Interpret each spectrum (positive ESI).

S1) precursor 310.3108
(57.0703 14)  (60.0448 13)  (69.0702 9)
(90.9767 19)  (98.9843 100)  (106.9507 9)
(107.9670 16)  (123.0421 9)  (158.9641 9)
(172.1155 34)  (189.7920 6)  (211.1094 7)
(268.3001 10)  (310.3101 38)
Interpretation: Ion formula probably C20H40NO+. This spectrum alone may not be enough to confirm it. Much of the strong signal is not assigned to this ion. It comes off at 6.3 min.

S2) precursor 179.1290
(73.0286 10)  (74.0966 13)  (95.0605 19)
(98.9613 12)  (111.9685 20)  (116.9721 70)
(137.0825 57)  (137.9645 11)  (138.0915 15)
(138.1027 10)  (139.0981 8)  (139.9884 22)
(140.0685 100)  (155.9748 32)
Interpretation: The ion is C9H15N4+. This scan alone may not settle the call. Much of the strong signal is not assigned to this ion. It comes off at 8.7 min.

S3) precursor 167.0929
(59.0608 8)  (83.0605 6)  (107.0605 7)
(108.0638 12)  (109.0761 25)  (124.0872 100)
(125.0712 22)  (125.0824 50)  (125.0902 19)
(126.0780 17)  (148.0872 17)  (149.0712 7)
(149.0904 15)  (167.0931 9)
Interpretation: C7H11N4O+; most likely C7H10N4O as [M+H]+. No structure assigned. It comes off at 8.6 min.
Peak formulas, by exact mass: 59.0608: C2H7N2+; 83.0605: C4H7N2+; 107.0605: C6H7N2+; 109.0761: C6H9N2+; 124.0872: C6H10N3+; 125.0712: C6H9N2O+; 125.0824: C5H9N4+; 167.0931: C7H11N4O+ (precursor)
Structure candidates for C7H10N4O [M+H]+, most likely first: N-(2-amino-6-methylpyrimidin-4-yl)acetamide, CC(=O)Nc1cc(C)nc(N)n1 (0.06); CC(=O)Nc1nnc(C)c(C)n1 (in silico) (0.05); not listed (0.89)

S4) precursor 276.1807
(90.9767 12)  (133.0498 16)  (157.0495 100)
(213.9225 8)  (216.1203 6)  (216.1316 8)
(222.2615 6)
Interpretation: Fragments with one fitting formula: 133.0498 C5H9O4+. It comes off at 4.8 min.

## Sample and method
Mass spectrometer: Q Exactive
Study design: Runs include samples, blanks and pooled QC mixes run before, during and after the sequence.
Study: Laboratory UC Berkeley Metabolomics
Repository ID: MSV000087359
